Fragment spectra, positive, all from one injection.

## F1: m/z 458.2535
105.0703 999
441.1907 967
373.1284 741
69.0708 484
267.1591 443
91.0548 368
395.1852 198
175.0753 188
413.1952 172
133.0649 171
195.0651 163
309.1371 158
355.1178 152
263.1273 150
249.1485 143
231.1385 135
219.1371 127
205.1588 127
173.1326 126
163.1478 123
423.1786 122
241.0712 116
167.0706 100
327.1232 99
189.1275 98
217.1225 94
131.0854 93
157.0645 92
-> Best ion formula, uncertain: C26H36NO6+. Confidence 0.53. Eluted at 306 s.
Peak assignments: m/z 327.1232 C19H19O5+; m/z 309.1371 C19H19NO3+•; m/z 267.1591 C15H23O4+; m/z 249.1485 C15H21O3+; m/z 241.0712 C11H13O6+; m/z 231.1385 C15H19O2+; m/z 217.1225 C14H17O2+; m/z 205.1588 C14H21O+; m/z 195.0651 C10H11O4+; m/z 189.1275 C13H17O+; m/z 175.0753 C11H11O2+; m/z 173.1326 C13H17+; m/z 167.0706 C9H11O3+; m/z 163.1478 C12H19+; m/z 157.0645 C11H9O+; m/z 133.0649 C9H9O+; m/z 131.0854 C10H11+; m/z 105.0703 C8H9+; m/z 91.0548 C7H7+; m/z 69.0708 C5H9+

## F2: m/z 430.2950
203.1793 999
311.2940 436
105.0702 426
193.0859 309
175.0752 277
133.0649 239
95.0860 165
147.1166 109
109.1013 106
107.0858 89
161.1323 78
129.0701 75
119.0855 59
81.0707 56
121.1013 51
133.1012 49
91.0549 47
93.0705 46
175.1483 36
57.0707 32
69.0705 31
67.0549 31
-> Best ion formula, uncertain: C26H40NO4+. Confidence 0.81. Eluted at 314 s.
Peak assignments: m/z 203.1793 C15H23+; m/z 193.0859 C11H13O3+; m/z 175.0752 C11H11O2+; m/z 161.1323 C12H17+; m/z 147.1166 C11H15+; m/z 133.1012 C10H13+; m/z 133.0649 C9H9O+; m/z 129.0701 C10H9+; m/z 121.1013 C9H13+; m/z 119.0855 C9H11+; m/z 109.1013 C8H13+; m/z 107.0858 C8H11+; m/z 105.0702 C8H9+; m/z 95.0860 C7H11+; m/z 93.0705 C7H9+; m/z 91.0549 C7H7+; m/z 81.0707 C6H9+

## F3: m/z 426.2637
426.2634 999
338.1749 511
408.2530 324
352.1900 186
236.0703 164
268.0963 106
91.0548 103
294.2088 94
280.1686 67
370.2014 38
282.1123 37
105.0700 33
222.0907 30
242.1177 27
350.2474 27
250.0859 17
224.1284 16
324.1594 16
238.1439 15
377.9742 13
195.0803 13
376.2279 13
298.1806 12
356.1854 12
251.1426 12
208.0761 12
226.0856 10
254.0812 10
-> Best ion formula, uncertain: C26H36NO4+. Eluted at 313 s.

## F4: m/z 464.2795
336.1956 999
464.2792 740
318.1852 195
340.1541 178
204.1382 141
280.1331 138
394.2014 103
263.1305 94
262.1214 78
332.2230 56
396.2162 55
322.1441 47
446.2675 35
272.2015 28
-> Best ion formula, uncertain: C29H38NO4+. Eluted at 315 s.

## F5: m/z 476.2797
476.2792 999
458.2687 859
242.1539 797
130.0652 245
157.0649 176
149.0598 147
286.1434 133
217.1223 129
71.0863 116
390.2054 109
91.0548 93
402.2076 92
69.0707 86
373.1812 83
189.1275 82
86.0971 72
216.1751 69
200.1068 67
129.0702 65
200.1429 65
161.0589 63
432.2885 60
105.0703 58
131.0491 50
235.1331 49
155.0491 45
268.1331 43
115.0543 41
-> Ion formula C30H38NO4+; adduct and structure open. Eluted at 313 s.

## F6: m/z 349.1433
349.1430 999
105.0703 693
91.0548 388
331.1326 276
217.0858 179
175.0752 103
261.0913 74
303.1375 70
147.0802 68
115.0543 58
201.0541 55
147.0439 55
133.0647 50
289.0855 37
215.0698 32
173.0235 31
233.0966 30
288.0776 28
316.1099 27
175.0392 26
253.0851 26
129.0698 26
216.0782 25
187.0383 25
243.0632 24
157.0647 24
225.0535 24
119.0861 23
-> C22H21O4+; most likely C22H20O4 as [M+H]+. No structure assigned. Confidence 0.87. Eluted at 310 s.
Peak assignments: m/z 349.1430 precursor; m/z 261.0913 C18H13O2+ loss of C4H8O2; m/z 233.0966 C17H13O+; m/z 175.0752 C11H11O2+; m/z 147.0802 C10H11O+; m/z 147.0439 C9H7O2+; m/z 133.0647 C9H9O+; m/z 115.0543 C9H7+; m/z 105.0703 C8H9+; m/z 91.0548 C7H7+

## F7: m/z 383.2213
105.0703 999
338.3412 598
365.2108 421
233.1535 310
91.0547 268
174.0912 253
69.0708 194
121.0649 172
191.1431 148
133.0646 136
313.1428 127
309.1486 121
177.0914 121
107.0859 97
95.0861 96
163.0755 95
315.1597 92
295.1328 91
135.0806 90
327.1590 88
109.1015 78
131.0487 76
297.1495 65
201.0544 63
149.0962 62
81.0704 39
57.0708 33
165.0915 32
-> C24H31O4+; most likely C24H30O4 as [M+H]+. No structure assigned. Confidence 0.83. Eluted at 313 s.
Peak assignments: m/z 315.1597 C19H23O4+ loss of C5H8; m/z 309.1486 C20H21O3+ loss of C4H10O; m/z 297.1495 C19H21O3+ loss of C5H10O; m/z 191.1431 C13H19O+; m/z 177.0914 C11H13O2+; m/z 163.0755 C10H11O2+; m/z 149.0962 C10H13O+; m/z 135.0806 C9H11O+; m/z 133.0646 C9H9O+; m/z 131.0487 C9H7O+; m/z 121.0649 C8H9O+; m/z 109.1015 C8H13+; m/z 107.0859 C8H11+; m/z 105.0703 C8H9+; m/z 95.0861 C7H11+; m/z 91.0547 C7H7+; m/z 69.0708 C5H9+

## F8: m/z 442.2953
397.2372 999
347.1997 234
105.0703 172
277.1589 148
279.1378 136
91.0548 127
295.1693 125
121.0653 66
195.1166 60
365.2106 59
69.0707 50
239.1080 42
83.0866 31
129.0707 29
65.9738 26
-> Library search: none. No formula scored well. By mass alone: 121.0653 C8H9O+, 105.0703 C8H9+, 91.0548 C7H7+, 69.0707 C5H9+. Eluted at 310 s.

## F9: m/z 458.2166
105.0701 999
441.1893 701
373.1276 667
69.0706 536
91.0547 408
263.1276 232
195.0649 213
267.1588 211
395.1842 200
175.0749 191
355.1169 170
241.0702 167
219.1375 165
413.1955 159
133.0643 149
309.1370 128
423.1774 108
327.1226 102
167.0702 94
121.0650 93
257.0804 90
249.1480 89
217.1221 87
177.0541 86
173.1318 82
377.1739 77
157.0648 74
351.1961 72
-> Best ion formula, uncertain: C25H32NO7+. This ion alone may not settle the call. Eluted at 305 s.

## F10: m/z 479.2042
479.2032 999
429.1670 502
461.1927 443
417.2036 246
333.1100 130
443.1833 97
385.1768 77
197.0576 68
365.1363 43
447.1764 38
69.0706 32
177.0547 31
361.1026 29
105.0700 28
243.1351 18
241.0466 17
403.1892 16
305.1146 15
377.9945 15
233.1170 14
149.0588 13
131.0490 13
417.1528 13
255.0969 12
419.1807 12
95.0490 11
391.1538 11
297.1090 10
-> Best ion formula, uncertain: C26H32NaO7+. This ion alone may not settle the call. Eluted at 307 s.

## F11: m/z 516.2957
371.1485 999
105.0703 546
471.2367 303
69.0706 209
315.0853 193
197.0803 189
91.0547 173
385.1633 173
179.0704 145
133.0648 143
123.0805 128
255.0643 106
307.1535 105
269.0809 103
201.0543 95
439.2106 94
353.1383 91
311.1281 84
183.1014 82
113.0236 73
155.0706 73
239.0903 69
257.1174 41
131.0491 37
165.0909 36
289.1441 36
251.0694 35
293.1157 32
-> Best ion formula, uncertain: C29H42NO7+. Eluted at 303 s.

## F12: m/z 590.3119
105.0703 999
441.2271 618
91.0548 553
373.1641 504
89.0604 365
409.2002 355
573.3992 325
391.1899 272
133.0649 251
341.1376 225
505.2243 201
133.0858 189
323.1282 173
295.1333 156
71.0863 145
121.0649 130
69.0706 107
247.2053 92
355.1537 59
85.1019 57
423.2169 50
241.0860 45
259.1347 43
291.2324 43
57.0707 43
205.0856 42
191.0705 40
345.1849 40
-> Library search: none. No formula scored well. By mass alone: 105.0703 C8H9+, 91.0548 C7H7+, 89.0604 C4H9O2+, 85.1019 C6H13+, 71.0863 C5H11+, 69.0706 C5H9+. Commonly read as 91.0548 (benzyl or tropylium), 89.0604 (polyethylene glycol unit), though other structures fit. Eluted at 315 s.

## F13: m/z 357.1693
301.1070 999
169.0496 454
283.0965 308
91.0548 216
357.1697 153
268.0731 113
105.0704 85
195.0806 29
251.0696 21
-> C21H25O5+; most likely C21H24O5 as [M+H]+. No structure assigned. Confidence 0.92. Eluted at 307 s.
Peak assignments: m/z 357.1697 precursor; m/z 283.0965 C17H15O4+ loss of C4H10O; m/z 268.0731 C16H12O4+•; m/z 169.0496 C8H9O4+; m/z 105.0704 C8H9+; m/z 91.0548 C7H7+

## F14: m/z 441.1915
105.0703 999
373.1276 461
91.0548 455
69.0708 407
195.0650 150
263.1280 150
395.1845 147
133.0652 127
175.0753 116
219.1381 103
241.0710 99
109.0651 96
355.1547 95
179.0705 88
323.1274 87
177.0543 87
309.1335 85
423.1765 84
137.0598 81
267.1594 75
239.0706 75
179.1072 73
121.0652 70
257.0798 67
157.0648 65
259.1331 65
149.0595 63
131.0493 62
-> C25H29O7+; most likely C25H28O7 as [M+H]+. No structure assigned. Confidence 0.84. Eluted at 305 s.
Peak assignments: m/z 355.1547 C21H23O5+ loss of C4H6O2; m/z 309.1335 C16H21O6+; m/z 267.1594 C15H23O4+; m/z 263.1280 C15H19O4+; m/z 259.1331 C16H19O3+; m/z 241.0710 C11H13O6+; m/z 239.0706 C15H11O3+; m/z 219.1381 C14H19O2+; m/z 179.1072 C11H15O2+; m/z 179.0705 C10H11O3+; m/z 175.0753 C11H11O2+; m/z 157.0648 C11H9O+; m/z 149.0595 C9H9O2+; m/z 137.0598 C8H9O2+; m/z 133.0652 C9H9O+; m/z 131.0493 C9H7O+; m/z 121.0652 C8H9O+; m/z 109.0651 C7H9O+; m/z 105.0703 C8H9+; m/z 91.0548 C7H7+; m/z 69.0708 C5H9+

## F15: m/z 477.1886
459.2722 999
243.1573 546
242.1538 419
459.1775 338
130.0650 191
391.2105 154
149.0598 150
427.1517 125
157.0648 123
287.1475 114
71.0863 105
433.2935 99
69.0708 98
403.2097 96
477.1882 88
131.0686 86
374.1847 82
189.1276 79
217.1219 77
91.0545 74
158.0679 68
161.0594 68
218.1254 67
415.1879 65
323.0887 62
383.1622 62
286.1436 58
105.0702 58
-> Ion formula C26H30NaO7+; adduct and structure open. This ion alone may not settle the call. Eluted at 314 s.

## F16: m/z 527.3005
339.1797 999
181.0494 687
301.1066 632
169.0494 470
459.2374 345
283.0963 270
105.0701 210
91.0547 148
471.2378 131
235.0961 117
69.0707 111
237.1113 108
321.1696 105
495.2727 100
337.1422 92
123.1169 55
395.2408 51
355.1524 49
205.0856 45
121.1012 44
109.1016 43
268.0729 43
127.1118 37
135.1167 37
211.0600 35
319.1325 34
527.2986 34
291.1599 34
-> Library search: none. No formula scored well. By mass alone: 123.1169 C9H15+, 105.0701 C8H9+, 91.0547 C7H7+, 69.0707 C5H9+. Eluted at 307 s.

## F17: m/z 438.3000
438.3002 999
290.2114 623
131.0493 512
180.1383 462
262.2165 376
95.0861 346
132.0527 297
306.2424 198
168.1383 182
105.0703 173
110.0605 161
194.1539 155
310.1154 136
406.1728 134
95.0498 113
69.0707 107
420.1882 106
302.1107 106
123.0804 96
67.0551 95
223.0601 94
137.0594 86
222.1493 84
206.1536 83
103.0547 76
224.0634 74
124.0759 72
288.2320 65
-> Best ion formula, uncertain: C28H40NO3+. Confidence 0.81. Eluted at 315 s.
Peak assignments: m/z 438.3002 precursor; m/z 262.2165 C17H28NO+; m/z 222.1493 C13H20NO2+; m/z 194.1539 C12H20NO+; m/z 180.1383 C11H18NO+; m/z 168.1383 C10H18NO+; m/z 137.0594 C8H9O2+; m/z 131.0493 C9H7O+; m/z 124.0759 C7H10NO+; m/z 123.0804 C8H11O+; m/z 110.0605 C6H8NO+; m/z 105.0703 C8H9+; m/z 103.0547 C8H7+; m/z 95.0861 C7H11+; m/z 95.0498 C6H7O+; m/z 69.0707 C5H9+; m/z 67.0551 C5H7+

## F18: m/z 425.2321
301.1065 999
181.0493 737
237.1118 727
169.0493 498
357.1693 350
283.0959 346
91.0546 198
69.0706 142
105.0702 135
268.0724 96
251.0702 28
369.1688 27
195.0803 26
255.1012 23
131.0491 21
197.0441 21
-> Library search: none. No formula scored well. By mass alone: 105.0702 C8H9+, 91.0546 C7H7+, 69.0706 C5H9+. Commonly read as 91.0546 (benzyl or tropylium), though other structures fit. Eluted at 307 s.

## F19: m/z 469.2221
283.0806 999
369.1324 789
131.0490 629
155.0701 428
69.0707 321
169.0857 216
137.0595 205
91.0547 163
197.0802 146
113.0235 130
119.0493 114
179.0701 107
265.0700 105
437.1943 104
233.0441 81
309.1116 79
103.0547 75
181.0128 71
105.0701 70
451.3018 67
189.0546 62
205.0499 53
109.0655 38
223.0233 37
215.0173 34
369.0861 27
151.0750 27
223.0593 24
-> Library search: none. No formula scored well. By mass alone: 113.0235 C5H5O3+, 105.0701 C8H9+, 103.0547 C8H7+, 91.0547 C7H7+, 69.0707 C5H9+. Commonly read as 91.0547 (benzyl or tropylium), though other structures fit. Eluted at 304 s.

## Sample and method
Species: Secamone ligustrifolia
Acquired on: Q Exactive
Study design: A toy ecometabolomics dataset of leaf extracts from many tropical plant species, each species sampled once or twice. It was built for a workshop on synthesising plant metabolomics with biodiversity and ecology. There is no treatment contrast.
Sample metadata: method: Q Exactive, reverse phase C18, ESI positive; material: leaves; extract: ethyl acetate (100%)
Title: sdiv ecometabolomics toydataset
